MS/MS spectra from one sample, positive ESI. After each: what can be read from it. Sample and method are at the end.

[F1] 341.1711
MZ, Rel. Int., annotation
113.9638, 12, 
116.0706, 7, C5H10NO2+
126.0550, 7, C6H8NO2+
126.0914, 23, C7H12NO+
128.1070, 20, C7H14NO+
132.1020, 13, C6H14NO2+
152.0569, 10, 
152.0707, 24, C8H10NO2+
164.9999, 68, 
180.0656, 38, C9H10NO3+
188.0712, 8, 
192.9946, 8, 
197.1286, 55, C10H17N2O2+
206.0813, 27, C11H12NO3+
209.1650, 9, C12H21N2O+
216.0109, 9, 
224.0920, 48, C11H14NO4+
224.1522, 100, C12H20N2O2+•
225.1233, 7, C11H17N2O3+
225.1603, 16, C12H21N2O2+
243.1342, 33, C11H19N2O4+ loss of C5H6O2
251.1759, 12, C14H23N2O2+ loss of C2H2O4
253.1544, 9, C13H21N2O3+ loss of C3H4O3
267.1703, 8, C14H23N2O3+ loss of C2H2O3
278.0111, 8, 
293.1105, 11, 
295.1654, 91, C15H23N2O4+ loss of CH2O2
296.1701, 8, 
299.0999, 8, 
300.1042, 7, 
305.1134, 10, 
305.1498, 27, C16H21N2O4+ loss of 2 H2O
309.1059, 11, 
323.1612, 9, C16H23N2O5+ loss of H2O
324.1080, 8, 
341.1711, 80, C16H25N2O6+ (precursor)
What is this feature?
Tentative composition C16H25N2O6+. Estimated probability 0.86. Observed at 1.9 min.

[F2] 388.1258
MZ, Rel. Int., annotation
128.0707, 7, C6H10NO2+
148.0758, 8, C9H10NO+
217.1338, 33, 
245.1287, 21, C14H17N2O2+
254.0674, 94, C12H8N5O2+
255.0711, 7, 
273.1236, 15, C15H17N2O3+
291.1341, 9, 
309.1809, 6, 
388.1255, 100, C17H18N5O6+ (precursor)
Identity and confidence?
C17H18N5O6+; most likely C17H17N5O6 as [M+H]+. No structure assigned. Likely class: Pteridines and derivatives. Estimated probability 0.79. Observed at 2.0 min.
Possible structures for C17H17N5O6 [M+H]+ (probability): Cc1cc2nc3c(=O)[nH]c(=O)nc-3n(CC(O)C(O)C(O)CO)c2cc1C#N, p=0.30; [C-]#[N+]c1cc2c(cc1C)nc1c(=O)[nH]c(=O)nc-1n2CC(O)C(O)C(O)CO, p=0.16; something else, p=0.54

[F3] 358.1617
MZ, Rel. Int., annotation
116.0707, 14, C5H10NO2+
126.0914, 16, C7H12NO+
128.1070, 19, C7H14NO+
130.0499, 8, C5H8NO3+
132.1020, 62, C6H14NO2+
147.0764, 7, C5H11N2O3+
148.0604, 21, C5H10NO4+
180.1132, 27, C9H14N3O+
181.0608, 19, C8H9N2O3+
183.1129, 19, C9H15N2O2+
183.1493, 12, C10H19N2O+
199.0711, 7, C8H11N2O4+
201.1235, 15, C9H17N2O3+
209.0558, 59, C9H9N2O4+
211.1078, 39, C10H15N2O3+
211.1442, 6, C11H19N2O2+
212.0917, 8, C10H14NO4+
215.1387, 6, C10H19N2O3+
224.1521, 10, C12H20N2O2+•
226.1188, 100, C10H16N3O3+
227.0664, 31, C9H11N2O5+
242.1028, 8, C11H16NO5+
247.1290, 28, C10H19N2O5+
263.1389, 13, C14H19N2O3+ loss of CH5NO4
266.1499, 14, C13H20N3O3+ loss of C2H4O4
267.1703, 8, C14H23N2O3+ loss of CHNO4
294.1450, 54, C14H20N3O4+ loss of CH2O2 + H2O
295.1313, 7, 
295.1483, 7, 
295.1655, 18, 
297.1806, 8, 
305.1497, 19, 
312.1557, 32, C14H22N3O5+ loss of CH2O2
323.1603, 23, 
340.1507, 6, C15H22N3O6+ loss of H2O
341.1706, 21, 
Annotation?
C15H24N3O7+; most likely C15H23N3O7 as [M+H]+. No structure assigned. Estimated probability 0.79. Observed at 2.0 min.

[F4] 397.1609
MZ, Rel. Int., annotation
185.0923, 5, C8H13N2O3+
200.1072, 45, C13H14NO+
226.0866, 8, 
244.0972, 18, C14H14NO3+
269.1288, 12, C16H17N2O2+
297.1236, 6, C17H17N2O3+
315.1344, 4, C17H19N2O4+ loss of CH6O4
317.1501, 100, C17H21N2O4+ loss of CH4O4
318.1535, 13, 
361.1396, 5, C18H21N2O6+ loss of 2 H2O
What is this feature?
Tentative composition C18H25N2O8+. Another ion of the same compound would help confirm this. Estimated probability 0.52. Observed at 2.0 min.

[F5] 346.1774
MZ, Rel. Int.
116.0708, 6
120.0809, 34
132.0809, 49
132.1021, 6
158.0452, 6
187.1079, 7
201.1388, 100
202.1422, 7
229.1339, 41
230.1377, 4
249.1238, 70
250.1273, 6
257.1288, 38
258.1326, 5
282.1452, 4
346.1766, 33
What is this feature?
Ranked ion formulas (unconfirmed): C18H24N3O4+ (87% of fragment height). If right, neutral C18H23N3O4, [M+H]+. Under C18H24N3O4+: main product ions: 282.1452 C13H20N3O4+, 257.1288 C15H17N2O2+, 249.1238 C13H17N2O3+, 229.1339 C14H17N2O+, 201.1388 C13H17N2+, 187.1079 C8H15N2O3+, 158.0452 C6H8NO4+, 132.1021 C6H14NO2+, 132.0809 C9H10N+, 120.0809 C8H10N+, 116.0708 C5H10NO2+. Observed at 2.1 min.

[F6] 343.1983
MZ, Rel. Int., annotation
115.0867, 2, C5H11N2O+
116.0707, 3, C5H10NO2+
126.0915, 2, C7H12NO+
128.1071, 1, C7H14NO+
132.1019, 1, C6H14NO2+
144.0656, 1, C6H10NO3+
152.0708, 1, C8H10NO2+
153.0742, 1, 
180.0658, 1, C9H10NO3+
181.0688, 1, 
184.1082, 2, C8H14N3O2+
201.1234, 1, C9H17N2O3+
208.1449, 1, C11H18N3O+
209.1288, 2, C11H17N2O2+
212.1031, 1, C9H14N3O3+
224.0924, 1, C11H14NO4+
225.0953, 2, 
226.1553, 1, C11H20N3O2+
228.1710, 7, C11H22N3O2+
230.1136, 1, C9H16N3O4+
239.0377, 1, 
246.0743, 1, 
251.1392, 1, C13H19N2O3+ loss of C2H8N2O2
254.1502, 15, C12H20N3O3+ loss of C3H7NO2
255.1340, 2, C12H19N2O4+ loss of C3H8N2O
255.1539, 1, 
272.1608, 12, C12H22N3O4+ loss of C3H5NO
273.1649, 1, 
275.0706, 2, 
293.0810, 1, 
297.1923, 2, C14H25N4O3+ loss of CH2O2
303.0651, 1, 
325.1875, 12, C15H25N4O4+ loss of H2O
326.1901, 1, 
343.1981, 100, C15H27N4O5+ (precursor)
Which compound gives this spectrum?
Tentative composition C15H27N4O5+. Estimated probability 0.81. Observed at 2.1 min.

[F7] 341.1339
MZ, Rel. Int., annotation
111.0442, 8, C6H7O2+
112.0475, 5, 
126.0915, 4, C7H12NO+
132.1020, 7, C6H14NO2+
152.0708, 47, C8H10NO2+
164.9999, 4, 
176.0708, 6, C10H10NO2+
178.0864, 4, C10H12NO2+
180.0657, 74, C9H10NO3+
188.0708, 21, C11H10NO2+
197.1286, 13, C10H17N2O2+
206.0814, 32, C11H12NO3+
224.0920, 100, C11H14NO4+
225.0957, 6, 
243.1341, 12, C11H19N2O4+ loss of C4H2O3
305.1137, 10, C15H17N2O5+ loss of 2 H2O
305.1501, 4, 
Which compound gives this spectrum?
C15H21N2O7+; most likely C15H20N2O7 as [M+H]+. No structure assigned. Estimated probability 0.71. Observed at 2.1 min.

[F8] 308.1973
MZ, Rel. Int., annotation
129.1023, 26, C6H13N2O+
130.1057, 1, 
180.1020, 21, C10H14NO2+
181.1054, 1, 
237.1600, 2, C13H21N2O2+ loss of C3H5NO
247.1443, 1, C14H19N2O2+ loss of C2H7NO
262.1075, 1, 
264.1707, 3, C14H22N3O2+ loss of C2H4O
308.1971, 100, C16H26N3O3+ (precursor)
What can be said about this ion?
Tentative composition C16H26N3O3+. This scan alone may not settle the call. Estimated probability 0.75. Observed at 2.2 min.

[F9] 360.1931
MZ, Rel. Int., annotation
116.0707, 5, C5H10NO2+
120.0809, 4, C8H10N+
126.0551, 11, C6H8NO2+
126.0915, 5, C7H12NO+
128.1071, 9, C7H14NO+
132.1020, 5, C6H14NO2+
150.0587, 6, 
158.0967, 7, C11H12N+
166.0864, 8, C9H12NO2+
183.1131, 6, C9H15N2O2+
183.1493, 5, C10H19N2O+
195.1130, 9, C10H15N2O2+
201.1234, 6, C9H17N2O3+
205.0820, 6, 
217.1339, 7, C13H17N2O+
263.1393, 100, C14H19N2O3+ loss of C5H7NO
264.1431, 13, 
279.0865, 5, 
305.1498, 7, C16H21N2O4+ loss of C3H5N
306.1531, 5, 
323.1603, 11, 
324.1640, 8, 
360.1920, 19, C19H26N3O4+ (precursor)
Best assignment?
[M+H]+ of C19H25N3O4; a weak lead is Pro-Pro-Phe, O=C(O)C(Cc1ccccc1)NC(=O)C1CCCN1C(=O)C1CCCN1 or something close to it. Likely class: Polypeptides. Estimated probability 0.51. Observed at 2.2 min.
Possible structures for C19H25N3O4 [M+H]+ (probability): Pro-Pro-Phe, O=C(O)C(Cc1ccccc1)NC(=O)C1CCCN1C(=O)C1CCCN1, p=0.51; Pro-Phe-Pro, O=C(NC(Cc1ccccc1)C(=O)N1CCCC1C(=O)O)C1CCCN1, p=0.07; Phe-Pro-Pro, NC(Cc1ccccc1)C(=O)N1CCCC1C(=O)N1CCCC1C(=O)O, p=0.03; something else, p=0.39

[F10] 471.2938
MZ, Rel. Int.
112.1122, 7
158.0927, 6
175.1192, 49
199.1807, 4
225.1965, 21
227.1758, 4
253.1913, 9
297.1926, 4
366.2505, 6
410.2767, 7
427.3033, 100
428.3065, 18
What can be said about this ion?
Losses from the precursor: CO2 to 427.3033. Low-mass fragments fit 158.0927 C6H12N3O2+, 112.1122 C7H14N+. Observed at 2.3 min.

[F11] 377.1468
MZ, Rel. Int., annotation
112.0758, 12, C6H10NO+
116.0708, 3, C5H10NO2+
136.0760, 2, C8H10NO+
185.0924, 7, C8H13N2O3+
189.0872, 9, C7H13N2O4+
201.1025, 3, C12H13N2O+
213.1391, 3, C14H17N2+
243.0880, 57, C12H11N4O2+
244.0917, 3, 
259.1445, 3, C15H19N2O2+
295.0965, 3, 
313.1075, 29, 
314.1101, 2, 
331.1178, 8, C16H17N3O5+•
359.1365, 5, C17H19N4O5+ loss of H2O
377.1463, 100, C17H21N4O6+ (precursor)
Which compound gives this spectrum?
[M+H]+ of C17H20N4O6, probably Riboflavin, Cc1cc2nc3c(=O)[nH]c(=O)nc-3n(CC(O)C(O)C(O)CO)c2cc1C. Likely class: Pteridines and derivatives. This scan alone may not settle the call. Estimated probability 0.73. Observed at 2.3 min.
Possible structures for C17H20N4O6 [M+H]+ (probability): Riboflavin, Cc1cc2nc3c(=O)[nH]c(=O)nc-3n(CC(O)C(O)C(O)CO)c2cc1C, p=0.73; something else, p=0.27

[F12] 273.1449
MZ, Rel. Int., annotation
109.0761, 8, C6H9N2+
113.0710, 6, C5H9N2O+
114.0915, 19, C6H12NO+
128.1071, 5, C7H14NO+
132.1020, 9, C6H14NO2+
137.0711, 9, C7H9N2O+
142.0864, 26, C7H12NO2+
155.0817, 22, C7H11N2O2+
165.1389, 7, C10H17N2+
174.1127, 4, C8H16NO3+ loss of C4H5NO2
211.1443, 100, C11H19N2O2+ loss of CH2O3
212.1480, 8, 
229.1550, 12, C11H21N2O3+ loss of CO2
Annotation?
C12H21N2O5+; most likely C12H20N2O5 as [M+H]+. No structure assigned. Likely class: Carboxylic acids and derivatives. Estimated probability 0.74. Observed at 2.3 min.

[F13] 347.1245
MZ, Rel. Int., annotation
116.0707, 3, C5H10NO2+
120.0809, 2, C8H10N+
136.0620, 3, 
138.0549, 4, C7H8NO2+
148.0066, 4, 
152.0705, 2, C8H10NO2+
155.1181, 3, 
164.0707, 6, C9H10NO2+
166.0501, 10, C8H8NO3+
182.0814, 13, C9H12NO3+
187.1078, 8, 
196.0966, 2, C10H14NO3+
208.0608, 5, C10H10NO4+
226.0864, 6, C14H12NO2+
240.1022, 5, C15H14NO2+
241.0970, 6, C14H13N2O2+
256.0968, 5, C15H14NO3+ loss of C2H5NO3
258.1129, 2, C15H16NO3+ loss of C2H3NO3
259.1080, 2, C14H15N2O3+ loss of C3H4O3
267.1129, 4, C16H15N2O2+ loss of CH4O4
268.0972, 16, C16H14NO3+ loss of CH5NO3
269.0916, 10, C15H13N2O3+ loss of C2H6O3
283.1072, 6, C16H15N2O3+ loss of CH2O2 + H2O
284.0920, 21, C16H14NO4+ loss of CH5NO2
286.1078, 9, C16H16NO4+ loss of CH3NO2
287.1028, 26, C15H15N2O4+ loss of C2H4O2
301.1186, 24, C16H17N2O4+ loss of CH2O2
302.1025, 4, C16H16NO5+ loss of CH3NO
302.1221, 5, 
311.1028, 11, C17H15N2O4+ loss of 2 H2O
312.0867, 5, C17H14NO5+ loss of H2O + NH3
319.1290, 8, C16H19N2O5+ loss of CO
329.1139, 12, C17H17N2O5+ loss of H2O
330.0973, 3, C17H16NO6+ loss of NH3
330.1167, 2, 
347.1242, 100, C17H19N2O6+ (precursor)
Identity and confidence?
C17H19N2O6+; most likely C17H18N2O6 as [M+H]+. No structure assigned. Estimated probability 0.77. Observed at 2.3 min.

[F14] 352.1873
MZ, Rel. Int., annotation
130.0864, 9, C6H12NO2+
175.0867, 15, C10H11N2O+
192.1020, 100, C11H14NO2+
193.1053, 6, 
237.1236, 45, C12H17N2O3+
238.1272, 4, 
255.1342, 77, C12H19N2O4+ loss of C5H7NO
256.1377, 5, 
285.0899, 4, 
291.1341, 12, C15H19N2O4+ loss of C2H7NO
309.1447, 17, C15H21N2O5+ loss of C2H5N
311.0689, 4, 
329.0795, 6, 
334.1764, 9, C17H24N3O4+ loss of H2O
335.1241, 5, 
352.1871, 96, C17H26N3O5+ (precursor)
Best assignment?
C17H26N3O5+; most likely C17H25N3O5 as [M+H]+. No structure assigned. Likely class: Carboxylic acids and derivatives. Estimated probability 0.86. Observed at 2.4 min.
Possible structures for C17H25N3O5 [M+H]+ (probability): NC(CCCCNCC(=O)c1ccco1)C(=O)N1CCCC1C(=O)O (in silico), p=0.12; something else, p=0.88

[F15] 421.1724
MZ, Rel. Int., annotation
211.1444, 100, C11H19N2O2+
212.1481, 4, 
243.0881, 12, C12H11N4O2+
244.0959, 45, C12H12N4O2+•
362.1351, 5, C17H20N3O6+ loss of C2H5NO
378.1540, 68, 
379.1616, 62, C17H23N4O6+ loss of C2H2O
380.1648, 9, 
421.1727, 6, C19H25N4O7+ (precursor)
Best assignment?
C19H25N4O7+; most likely C19H24N4O7 as [M+H]+. No structure assigned. This scan alone may not settle the call. Estimated probability 0.84. Observed at 2.4 min.
Possible structures for C19H24N4O7 [M+H]+ (probability): CC(=O)N1c2cc(C)c(C)cc2N(CC(O)C(O)C(O)CO)c2[nH]c(=O)[nH]c(=O)c21 (in silico), p=0.16; something else, p=0.84

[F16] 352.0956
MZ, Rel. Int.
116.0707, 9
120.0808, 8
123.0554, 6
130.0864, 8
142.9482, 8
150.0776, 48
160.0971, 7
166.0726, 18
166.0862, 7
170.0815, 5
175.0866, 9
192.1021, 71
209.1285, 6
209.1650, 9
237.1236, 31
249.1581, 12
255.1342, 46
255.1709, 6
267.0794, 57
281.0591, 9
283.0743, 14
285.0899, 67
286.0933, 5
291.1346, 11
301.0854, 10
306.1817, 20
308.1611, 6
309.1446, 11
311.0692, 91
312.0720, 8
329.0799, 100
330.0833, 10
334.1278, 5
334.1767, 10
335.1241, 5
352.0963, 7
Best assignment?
Low-mass fragments fit 170.0815 C8H12NO3+, 160.0971 C7H14NO3+, 150.0776 C6H8N5+, 130.0864 C6H12NO2+, 123.0554 C6H7N2O+, 120.0808 C8H10N+, 116.0707 C5H10NO2+. Observed at 2.4 min.

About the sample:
Organism or sample type: Herbiconiux sp. YR403
Mass spectrometer: Q Exactive
Preparation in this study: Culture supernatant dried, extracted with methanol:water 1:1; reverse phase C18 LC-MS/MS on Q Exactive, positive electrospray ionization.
Run details: material: culture supernatant; extract: methanol-water (1:1); strain: Herbiconiux sp. YR403; method: C18 reverse phase, positive mode, Q Exactive; medium: R2A
Study: Populus trees 153 microbial isolates
Repository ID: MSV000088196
